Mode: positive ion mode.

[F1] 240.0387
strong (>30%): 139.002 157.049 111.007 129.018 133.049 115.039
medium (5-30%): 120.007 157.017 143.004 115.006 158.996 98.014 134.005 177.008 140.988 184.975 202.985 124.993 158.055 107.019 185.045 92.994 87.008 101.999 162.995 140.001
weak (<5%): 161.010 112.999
By mass alone: 111.007 C5H3O3+, 87.008 C3H3O3+. Retention 53 s.

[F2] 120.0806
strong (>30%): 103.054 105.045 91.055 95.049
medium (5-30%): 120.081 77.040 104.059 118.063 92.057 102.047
The ion is C8H10N+. Possibly formed in the source. Retention 32 s.

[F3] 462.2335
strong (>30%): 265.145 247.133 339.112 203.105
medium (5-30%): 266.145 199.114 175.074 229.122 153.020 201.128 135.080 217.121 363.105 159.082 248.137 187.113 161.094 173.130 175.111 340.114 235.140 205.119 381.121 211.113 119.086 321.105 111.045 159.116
Tentative composition C21H36NO10+. Another ion of the same compound would help confirm this. Retention 117 s.

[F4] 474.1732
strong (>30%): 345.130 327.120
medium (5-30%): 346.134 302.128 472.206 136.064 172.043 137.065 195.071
[M+H]+ of C20H23N7O7, probably Folinic acid, Nc1nc(=O)c2c([nH]1)NCC(CNc1ccc(C(=O)NC(CCC(=O)O)C(=O)O)cc1)N2C=O. Class: Carboxylic acids and derivatives. Retention 63 s.
Peak formulas, by exact mass: 345.130 = C15H17N6O4+ loss of C5H7NO3; 195.071 = C4H11N4O5+
Candidates for C20H23N7O7 [M+H]+, with the chance of each: Folinic acid, Nc1nc(=O)c2c([nH]1)NCC(CNc1ccc(C(=O)NC(CCC(=O)O)C(=O)O)cc1)N2C=O (0.71); CN1C(=O)c2nc(N)nc(=O)n2CC1CNc1ccc(C(=O)NC(CCC(=O)O)C(=O)O)cc1 (0.05); 10-Formyltetrahydrofolate, Nc1nc2c(c(=O)[nH]1)NC(CN(C=O)c1ccc(C(=O)NC(CCC(=O)O)C(=O)O)cc1)CN2 (0.03); not listed (0.21)

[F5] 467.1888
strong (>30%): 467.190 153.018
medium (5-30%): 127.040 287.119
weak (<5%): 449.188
C21H32NaO10+; most likely C21H32O10 as [M+Na]+. No structure assigned. A better scan would help confirm this. Retention 109 s.
Peak formulas, by exact mass: 467.190 = precursor; 153.018 = C7H5O4+

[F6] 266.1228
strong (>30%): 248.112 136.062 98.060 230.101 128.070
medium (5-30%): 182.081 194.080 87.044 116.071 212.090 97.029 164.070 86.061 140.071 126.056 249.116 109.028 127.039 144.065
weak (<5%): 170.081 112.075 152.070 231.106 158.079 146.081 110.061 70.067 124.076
C10H20NO7+; most likely C10H19NO7 as [M+H]+. No structure assigned. Retention 15 s.
Peak formulas, by exact mass: 248.112 = C10H18NO6+ loss of H2O; 230.101 = C10H16NO5+ loss of 2 H2O; 212.090 = C10H14NO4+ loss of 3 H2O; 194.080 = C10H12NO3+ loss of H8O4; 182.081 = C9H12NO3+ loss of CH8O4; 170.081 = C8H12NO3+ loss of C2H8O4; 164.070 = C9H10NO2+ loss of CH10O5; 152.070 = C8H10NO2+ loss of C2H10O5; 146.081 = C6H12NO3+ loss of C4H8O4; 144.065 = C6H10NO3+ loss of C4H10O4; 140.071 = C7H10NO2+ loss of C3H10O5; 128.070 = C6H10NO2+ loss of C4H10O5; 127.039 = C6H7O3+ loss of C4H13NO4; 126.056 = C6H8NO2+ loss of C4H12O5; 116.071 = C5H10NO2+ loss of C5H10O5; 112.075 = C6H10NO+ loss of C4H10O6; 109.028 = C6H5O2+ loss of C4H15NO5; 98.060 = C5H8NO+ loss of C5H12O6; 97.029 = C5H5O2+ loss of C5H15NO5; 87.044 = C4H7O2+ loss of C6H13NO5; 86.061 = C4H8NO+ loss of C6H12O6
Candidates for C10H19NO7 [M+H]+, with the chance of each: 1-[(3-carboxypropyl)amino]-1-deoxy-fructofuranose, O=C(O)CCCNCC1(O)OC(CO)C(O)C1O (0.19); O=C(O)CCCNCC1(O)OCC(O)C(O)C1O (0.07); O=CC(NCCCC(=O)O)C(O)C(O)C(O)CO (in silico) (0.04); O=C(O)CCCNC1C(O)OC(CO)C(O)C1O (0.04); not listed (0.66)

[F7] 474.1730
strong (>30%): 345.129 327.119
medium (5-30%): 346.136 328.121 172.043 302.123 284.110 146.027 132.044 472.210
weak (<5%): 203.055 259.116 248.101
[M+H]+ of C20H23N7O7, probably Folinic acid, Nc1nc(=O)c2c([nH]1)NCC(CNc1ccc(C(=O)NC(CCC(=O)O)C(=O)O)cc1)N2C=O. Class: Carboxylic acids and derivatives. Retention 68 s.
Peak formulas, by exact mass: 346.136 = C12H20N5O7+ loss of C8H4N2; 345.129 = C15H17N6O4+ loss of C5H7NO3; 284.110 = C9H14N7O4+ loss of C11H10O3; 259.116 = C12H19O6+; 203.055 = C8H11O6+; 132.044 = C8H6NO+
Candidates for C20H23N7O7 [M+H]+, with the chance of each: Folinic acid, Nc1nc(=O)c2c([nH]1)NCC(CNc1ccc(C(=O)NC(CCC(=O)O)C(=O)O)cc1)N2C=O (0.73); CN1C(=O)c2nc(N)nc(=O)n2CC1CNc1ccc(C(=O)NC(CCC(=O)O)C(=O)O)cc1 (0.05); 10-Formyltetrahydrofolate, Nc1nc2c(c(=O)[nH]1)NC(CN(C=O)c1ccc(C(=O)NC(CCC(=O)O)C(=O)O)cc1)CN2 (0.03); not listed (0.19)

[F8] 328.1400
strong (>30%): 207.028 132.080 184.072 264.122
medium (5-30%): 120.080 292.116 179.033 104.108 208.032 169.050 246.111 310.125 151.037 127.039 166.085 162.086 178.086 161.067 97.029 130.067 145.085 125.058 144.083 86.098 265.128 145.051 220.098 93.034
By mass alone: 145.051 C7H5N4+, 127.039 C6H7O3+, 120.080 C8H10N+, 104.108 C5H14NO+, 97.029 C5H5O2+, 93.034 C6H5O+. Commonly read as 120.080 (phenylalanine immonium), though other structures fit. Retention 40 s.

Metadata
Source given for the study: food metagenome
Instrument: maXis
Sample: method: dilution 1x; material: mango; extract: ethanol
Study: GFOP - Food - Plate16 fruit/veg
